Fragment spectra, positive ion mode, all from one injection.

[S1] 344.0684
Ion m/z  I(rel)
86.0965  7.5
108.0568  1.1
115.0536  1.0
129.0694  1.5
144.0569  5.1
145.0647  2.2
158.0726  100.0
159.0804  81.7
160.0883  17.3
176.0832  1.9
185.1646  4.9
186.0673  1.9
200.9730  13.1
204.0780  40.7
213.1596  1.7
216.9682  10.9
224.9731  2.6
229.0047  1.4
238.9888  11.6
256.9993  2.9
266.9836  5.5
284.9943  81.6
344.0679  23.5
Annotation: Reads as calcium adduct ion (CaC9H22NO8S+). It comes off at 2.5 min.

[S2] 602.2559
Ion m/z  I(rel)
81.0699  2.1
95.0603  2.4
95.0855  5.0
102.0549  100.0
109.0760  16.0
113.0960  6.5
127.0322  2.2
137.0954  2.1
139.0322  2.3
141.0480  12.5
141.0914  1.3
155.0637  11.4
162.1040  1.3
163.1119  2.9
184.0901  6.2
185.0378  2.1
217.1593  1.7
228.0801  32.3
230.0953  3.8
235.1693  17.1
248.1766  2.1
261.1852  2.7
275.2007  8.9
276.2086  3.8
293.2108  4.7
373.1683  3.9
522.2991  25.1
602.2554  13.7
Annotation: Neutral losses: SO3 to 522.2991. By mass alone: 109.0760 C6H9N2+, 102.0549 C4H8NO2+. Formula: undetermined. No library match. It comes off at 2.4 min.

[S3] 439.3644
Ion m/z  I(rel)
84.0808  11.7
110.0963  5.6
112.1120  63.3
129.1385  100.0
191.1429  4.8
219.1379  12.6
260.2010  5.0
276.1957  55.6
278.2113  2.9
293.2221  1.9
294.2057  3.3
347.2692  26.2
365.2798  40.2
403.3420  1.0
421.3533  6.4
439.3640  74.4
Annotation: Tentative composition C24H47N4O3+. It comes off at 2.4 min.
Fragment ions: 84.0808 = C5H10N+; 110.0963 = C7H12N+; 112.1120 = C7H14N+; 129.1385 = C7H17N2+; 191.1429 = C13H19O+; 219.1379 = C14H19O2+; 347.2692 = C21H35N2O2+ (loss of C3H12N2O); 365.2798 = C21H37N2O3+ (loss of C3H10N2); 421.3533 = C24H45N4O2+ (loss of H2O); 439.3640 = C24H47N4O3+ precursor

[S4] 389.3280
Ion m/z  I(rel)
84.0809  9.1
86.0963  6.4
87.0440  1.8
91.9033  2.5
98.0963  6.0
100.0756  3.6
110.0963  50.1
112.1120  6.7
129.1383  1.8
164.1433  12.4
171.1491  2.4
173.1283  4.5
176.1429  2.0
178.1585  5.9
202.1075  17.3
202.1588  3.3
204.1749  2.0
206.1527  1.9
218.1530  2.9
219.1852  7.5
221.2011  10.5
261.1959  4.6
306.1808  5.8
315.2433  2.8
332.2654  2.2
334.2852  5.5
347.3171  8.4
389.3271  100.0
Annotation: Neutral losses: C2H2O to 347.3171. By mass alone: 164.1433 C11H18N+, 112.1120 C7H14N+, 110.0963 C7H12N+, 98.0963 C6H12N+, 86.0963 C5H12N+, 84.0809 C5H10N+. Often a marker: 84.0809 (lysine or pipecolate immonium); isomers are possible. Formula: undetermined. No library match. It comes off at 2.5 min.

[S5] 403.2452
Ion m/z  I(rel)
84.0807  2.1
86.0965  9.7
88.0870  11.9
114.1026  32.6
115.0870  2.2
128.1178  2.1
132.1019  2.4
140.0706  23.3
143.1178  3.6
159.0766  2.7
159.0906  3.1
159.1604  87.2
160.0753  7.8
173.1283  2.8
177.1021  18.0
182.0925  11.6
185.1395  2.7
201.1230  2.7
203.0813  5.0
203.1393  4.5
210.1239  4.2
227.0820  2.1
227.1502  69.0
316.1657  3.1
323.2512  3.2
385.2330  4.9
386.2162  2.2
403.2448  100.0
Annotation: Ion C20H31N6O3+, likely [M+H]+ of C20H30N6O3; structure open. Class: Indoles and derivatives. It comes off at 2.4 min.
Fragment ions: 86.0965 = C5H12N+; 88.0870 = C3H10N3+; 114.1026 = C5H12N3+; 140.0706 = C7H10NO2+; 143.1178 = C7H15N2O+; 159.1604 = C7H19N4+; 160.0753 = C10H10NO+; 177.1021 = C10H13N2O+; 182.0925 = C8H12N3O2+; 203.0813 = C11H11N2O2+; 203.1393 = C9H19N2O3+; 210.1239 = C10H16N3O2+; 227.1502 = C10H19N4O2+; 385.2330 = C20H29N6O2+ (loss of H2O); 403.2448 = C20H31N6O3+ precursor

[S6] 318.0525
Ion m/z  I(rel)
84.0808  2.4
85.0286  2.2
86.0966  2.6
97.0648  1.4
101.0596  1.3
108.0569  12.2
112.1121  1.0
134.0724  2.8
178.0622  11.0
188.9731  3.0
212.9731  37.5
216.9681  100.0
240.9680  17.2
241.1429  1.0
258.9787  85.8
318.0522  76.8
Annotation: Likely inorganic or metal-containing ion. It comes off at 2.4 min.

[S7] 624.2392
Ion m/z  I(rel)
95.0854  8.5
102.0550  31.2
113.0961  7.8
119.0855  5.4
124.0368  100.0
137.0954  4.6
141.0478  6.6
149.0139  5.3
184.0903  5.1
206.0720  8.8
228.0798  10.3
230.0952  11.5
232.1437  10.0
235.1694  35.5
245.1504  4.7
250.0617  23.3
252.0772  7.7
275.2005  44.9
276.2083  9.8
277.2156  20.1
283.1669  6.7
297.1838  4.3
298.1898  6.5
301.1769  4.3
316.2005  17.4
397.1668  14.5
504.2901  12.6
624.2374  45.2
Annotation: By mass alone: 119.0855 C9H11+, 102.0550 C4H8NO2+, 95.0854 C7H11+. Formula: undetermined. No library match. It comes off at 2.4 min.

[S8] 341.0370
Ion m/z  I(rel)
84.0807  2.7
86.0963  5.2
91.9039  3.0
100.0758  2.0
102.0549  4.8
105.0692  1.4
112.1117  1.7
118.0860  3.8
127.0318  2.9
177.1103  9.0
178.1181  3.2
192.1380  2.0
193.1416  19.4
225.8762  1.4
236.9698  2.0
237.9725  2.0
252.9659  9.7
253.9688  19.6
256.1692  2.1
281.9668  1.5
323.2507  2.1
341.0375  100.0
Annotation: By mass alone: 118.0860 C5H12NO2+, 112.1117 C7H14N+, 105.0692 C8H9+, 102.0549 C4H8NO2+, 100.0758 C5H10NO+, 86.0963 C5H12N+, 84.0807 C5H10N+. Often a marker: 86.0963 (leucine or isoleucine immonium); isomers are possible. Formula: undetermined. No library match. It comes off at 2.4 min.

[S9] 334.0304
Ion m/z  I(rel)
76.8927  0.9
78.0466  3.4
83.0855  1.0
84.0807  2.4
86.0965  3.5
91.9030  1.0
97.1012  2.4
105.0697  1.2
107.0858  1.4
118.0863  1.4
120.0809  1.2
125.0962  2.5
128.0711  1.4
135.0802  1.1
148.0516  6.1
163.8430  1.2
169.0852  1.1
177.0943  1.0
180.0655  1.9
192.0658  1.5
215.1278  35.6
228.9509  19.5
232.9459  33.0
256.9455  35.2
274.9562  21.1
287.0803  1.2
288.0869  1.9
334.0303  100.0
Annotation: Neutral losses: C3H9N to 274.9562. By mass alone: 97.1012 C7H13+, 86.0965 C5H12N+, 84.0807 C5H10N+. Formula: undetermined. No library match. It comes off at 2.5 min.

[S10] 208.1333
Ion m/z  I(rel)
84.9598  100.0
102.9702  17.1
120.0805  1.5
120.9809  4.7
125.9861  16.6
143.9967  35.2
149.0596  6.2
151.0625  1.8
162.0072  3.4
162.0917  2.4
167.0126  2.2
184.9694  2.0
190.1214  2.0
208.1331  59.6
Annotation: Tentative composition C12H18NO2+. Some main peaks are unassigned, so the spectrum may be mixed. It comes off at 2.5 min.

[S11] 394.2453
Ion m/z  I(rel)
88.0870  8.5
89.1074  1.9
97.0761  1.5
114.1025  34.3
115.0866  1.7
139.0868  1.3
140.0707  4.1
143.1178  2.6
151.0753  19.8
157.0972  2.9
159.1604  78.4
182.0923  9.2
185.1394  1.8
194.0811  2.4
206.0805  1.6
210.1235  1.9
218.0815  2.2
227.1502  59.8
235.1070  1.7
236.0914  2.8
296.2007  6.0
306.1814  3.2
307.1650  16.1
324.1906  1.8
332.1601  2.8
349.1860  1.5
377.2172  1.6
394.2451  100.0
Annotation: Ion C19H32N5O4+, likely [M+H]+ of C19H31N5O4; structure open. It comes off at 2.3 min.
Fragment ions: 88.0870 = C3H10N3+; 114.1025 = C5H12N3+; 140.0707 = C7H10NO2+; 151.0753 = C9H11O2+; 159.1604 = C7H19N4+; 182.0923 = C8H12N3O2+; 227.1502 = C10H19N4O2+; 306.1814 = C16H24N3O3+ (loss of C3H8N2O); 307.1650 = C16H23N2O4+ (loss of C3H9N3); 394.2451 = C19H32N5O4+ precursor

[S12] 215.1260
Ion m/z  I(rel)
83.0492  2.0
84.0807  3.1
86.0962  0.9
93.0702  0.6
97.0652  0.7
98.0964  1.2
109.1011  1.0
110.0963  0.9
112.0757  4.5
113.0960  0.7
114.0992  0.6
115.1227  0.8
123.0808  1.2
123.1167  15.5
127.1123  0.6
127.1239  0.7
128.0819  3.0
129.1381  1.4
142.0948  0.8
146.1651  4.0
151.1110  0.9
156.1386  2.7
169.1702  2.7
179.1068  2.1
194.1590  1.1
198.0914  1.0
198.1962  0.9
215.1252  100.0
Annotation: By mass alone: 123.1167 C9H15+, 110.0963 C7H12N+, 109.1011 C8H13+, 98.0964 C6H12N+, 86.0962 C5H12N+, 84.0807 C5H10N+. Often a marker: 84.0807 (lysine or pipecolate immonium); isomers are possible. Formula: undetermined. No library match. It comes off at 2.3 min.

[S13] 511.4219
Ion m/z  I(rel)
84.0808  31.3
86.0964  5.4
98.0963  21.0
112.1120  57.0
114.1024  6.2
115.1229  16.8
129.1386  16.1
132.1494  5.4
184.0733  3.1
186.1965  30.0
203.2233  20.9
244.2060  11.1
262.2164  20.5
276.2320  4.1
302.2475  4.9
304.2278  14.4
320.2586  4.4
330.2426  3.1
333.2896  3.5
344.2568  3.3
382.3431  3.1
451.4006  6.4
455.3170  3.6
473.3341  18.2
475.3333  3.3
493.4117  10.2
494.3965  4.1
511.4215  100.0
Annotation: Ion C28H55N4O4+, likely [M+H]+ of C28H54N4O4; structure open. It comes off at 2.5 min.
Fragment ions: 84.0808 = C5H10N+; 86.0964 = C5H12N+; 98.0963 = C6H12N+; 112.1120 = C7H14N+; 114.1024 = C5H12N3+; 115.1229 = C6H15N2+; 129.1386 = C7H17N2+; 132.1494 = C6H18N3+; 186.1965 = C10H24N3+; 203.2233 = C10H27N4+; 244.2060 = C17H26N+; 262.2164 = C17H28NO+; 276.2320 = C18H30NO+; 320.2586 = C20H34NO2+; 333.2896 = C21H37N2O+; 382.3431 = C22H44N3O2+; 451.4006 = C26H51N4O2+ (loss of C2H4O2); 493.4117 = C28H53N4O3+ (loss of H2O); 494.3965 = C28H52N3O4+ (loss of NH3); 511.4215 = C28H55N4O4+ precursor

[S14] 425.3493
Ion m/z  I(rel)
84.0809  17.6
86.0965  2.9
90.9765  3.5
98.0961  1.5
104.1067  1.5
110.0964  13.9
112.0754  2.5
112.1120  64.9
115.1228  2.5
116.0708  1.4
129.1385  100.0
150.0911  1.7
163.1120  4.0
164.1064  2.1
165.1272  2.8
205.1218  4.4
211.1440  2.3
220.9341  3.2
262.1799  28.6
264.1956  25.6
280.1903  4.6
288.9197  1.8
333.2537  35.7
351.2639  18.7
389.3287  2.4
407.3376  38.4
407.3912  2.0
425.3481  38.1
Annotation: Neutral losses: H2O to 407.3376. Formula candidates: C23H45N4O3+ 0.64; C21H50N2O4P+ 0.30. Top candidate: [M+H]+ of C23H44N4O3. If C23H45N4O3+: fragment formulas: 407.3376 C23H43N4O2+, 351.2639 C20H35N2O3+, 333.2537 C20H33N2O2+, 280.1903 C16H26NO3+, 264.1956 C16H26NO2+, 205.1218 C13H17O2+, 129.1385 C7H17N2+, 112.1120 C7H14N+, 110.0964 C7H12N+, 84.0809 C5H10N+. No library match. It comes off at 2.5 min.

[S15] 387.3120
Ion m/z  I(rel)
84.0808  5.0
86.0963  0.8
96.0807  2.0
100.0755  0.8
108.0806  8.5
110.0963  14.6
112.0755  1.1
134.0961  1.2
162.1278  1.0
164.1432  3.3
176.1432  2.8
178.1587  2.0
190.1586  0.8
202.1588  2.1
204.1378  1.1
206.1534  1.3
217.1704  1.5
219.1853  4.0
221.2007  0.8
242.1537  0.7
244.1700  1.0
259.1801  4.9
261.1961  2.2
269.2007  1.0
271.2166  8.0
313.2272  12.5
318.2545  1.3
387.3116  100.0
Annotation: Ion C23H39N4O+, likely [M+H]+ of C23H38N4O; structure open. It comes off at 2.3 min.
Chance of each structure for C23H38N4O [M+H]+: CC1CC(C=NCCC2=CC=CCN2)C(O)C(C=NCCC2CCCCN2)C1: 0.38; CCN1CCN(CC2CCN(CC3CC(Oc4cc(C)ccn4)C3)CC2)CC1: 0.05; not listed: 0.57
Fragment ions: 84.0808 = C5H10N+; 86.0963 = C5H12N+; 96.0807 = C6H10N+; 100.0755 = C5H10NO+; 108.0806 = C7H10N+; 110.0963 = C7H12N+; 112.0755 = C6H10NO+; 134.0961 = C9H12N+; 162.1278 = C11H16N+; 164.1432 = C11H18N+; 176.1432 = C12H18N+; 178.1587 = C12H20N+; 190.1586 = C13H20N+; 202.1588 = C14H20N+; 204.1378 = C13H18NO+; 206.1534 = C13H20NO+; 217.1704 = C14H21N2+; 219.1853 = C14H23N2+; 221.2007 = C14H25N2+; 242.1537 = C16H20NO+; 244.1700 = C16H22NO+; 259.1801 = C16H23N2O+; 261.1961 = C16H25N2O+; 269.2007 = C18H25N2+; 271.2166 = C18H27N2+; 313.2272 = C20H29N2O+ (loss of C3H10N2); 318.2545 = C19H32N3O+ (loss of C4H7N); 387.3116 = C23H39N4O+ precursor

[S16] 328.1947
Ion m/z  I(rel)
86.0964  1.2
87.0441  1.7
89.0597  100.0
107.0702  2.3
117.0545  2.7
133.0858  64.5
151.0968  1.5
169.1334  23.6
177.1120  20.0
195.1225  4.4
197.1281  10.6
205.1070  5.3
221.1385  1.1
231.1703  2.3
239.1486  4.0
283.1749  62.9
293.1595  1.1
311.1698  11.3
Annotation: Likely O=COCCOCCOCCOCCOCCOCCO (C13H26O8, [M+NH4]+). Class: Carboxylic acids and derivatives. It comes off at 2.3 min.
Chance of each structure for C13H26O8 [M+NH4]+: O=COCCOCCOCCOCCOCCOCCO: 0.72; not listed: 0.28
Fragment ions: 89.0597 = C4H9O2+ (*CCOCCO); 133.0858 = C6H13O3+ (*CCOCCOCCO); 177.1120 = C8H17O4+ (*CCOCCOCCOCCO); 195.1225 = C8H19O5+; 283.1749 = C12H27O7+ (loss of CH3NO); 311.1698 = C13H27O8+ (loss of NH3)

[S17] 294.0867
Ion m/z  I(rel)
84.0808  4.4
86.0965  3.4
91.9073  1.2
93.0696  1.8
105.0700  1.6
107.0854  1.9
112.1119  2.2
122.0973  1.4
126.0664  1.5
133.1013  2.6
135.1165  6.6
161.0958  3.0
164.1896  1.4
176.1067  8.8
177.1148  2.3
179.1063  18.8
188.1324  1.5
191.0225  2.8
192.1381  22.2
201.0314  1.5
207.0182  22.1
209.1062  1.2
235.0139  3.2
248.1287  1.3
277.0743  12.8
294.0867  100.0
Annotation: Neutral losses: C3H9N to 235.0139. By mass alone: 135.1165 C10H15+, 112.1119 C7H14N+, 107.0854 C8H11+, 105.0700 C8H9+, 93.0696 C7H9+, 86.0965 C5H12N+, 84.0808 C5H10N+. Often a marker: 86.0965 (leucine or isoleucine immonium), 84.0808 (lysine or pipecolate immonium); isomers are possible. Formula: undetermined. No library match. It comes off at 2.3 min.

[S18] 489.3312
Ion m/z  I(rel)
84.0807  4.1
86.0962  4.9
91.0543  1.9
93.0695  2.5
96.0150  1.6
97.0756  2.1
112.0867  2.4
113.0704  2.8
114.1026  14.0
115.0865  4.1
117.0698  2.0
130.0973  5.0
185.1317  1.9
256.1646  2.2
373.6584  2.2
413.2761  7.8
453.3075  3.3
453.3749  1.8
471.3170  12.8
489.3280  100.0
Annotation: By mass alone: 117.0698 C9H9+, 115.0865 C5H11N2O+, 113.0704 C5H9N2O+, 97.0756 C5H9N2+, 93.0695 C7H9+, 91.0543 C7H7+, 86.0962 C5H12N+, 84.0807 C5H10N+. Often a marker: 86.0962 (leucine or isoleucine immonium), 84.0807 (lysine or pipecolate immonium); isomers are possible. Formula: undetermined. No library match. It comes off at 2.3 min.

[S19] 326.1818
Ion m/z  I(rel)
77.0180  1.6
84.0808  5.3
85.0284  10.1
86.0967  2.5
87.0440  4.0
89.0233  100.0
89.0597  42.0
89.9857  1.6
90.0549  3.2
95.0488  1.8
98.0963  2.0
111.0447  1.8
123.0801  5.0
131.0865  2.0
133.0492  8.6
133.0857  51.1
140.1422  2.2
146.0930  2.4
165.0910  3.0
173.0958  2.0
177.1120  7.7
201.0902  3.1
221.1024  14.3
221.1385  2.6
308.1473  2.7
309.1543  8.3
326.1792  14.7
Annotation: Likely 1,3,6,9,12,15,18-heptaoxacycloicosan-2-one, O=C1OCCOCCOCCOCCOCCOCCO1 (C13H24O8, [M+NH4]+). It comes off at 2.5 min.
Chance of each structure for C13H24O8 [M+NH4]+: 1,3,6,9,12,15,18-heptaoxacycloicosan-2-one, O=C1OCCOCCOCCOCCOCCOCCO1: 0.71; not listed: 0.29
Fragment ions: 85.0284 = C4H5O2+; 89.0233 = C3H5O3+; 89.0597 = C4H9O2+; 123.0801 = C8H11O+; 133.0492 = C5H9O4+; 133.0857 = C6H13O3+; 177.1120 = C8H17O4+; 221.1024 = C9H17O6+; 309.1543 = C13H25O8+ (loss of NH3); 326.1792 = C13H28NO8+ precursor

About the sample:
Organism or sample type: Tunicata
Instrument: Q Exactive
Preparation in this study: Frozen tunicate tissue extracted with dichloromethane-methanol (2:1); reverse phase C18 LC, ESI positive, Q Exactive.
Material: tunicate tissue
Extract: dichloromethane-methanol (2:1)
Method: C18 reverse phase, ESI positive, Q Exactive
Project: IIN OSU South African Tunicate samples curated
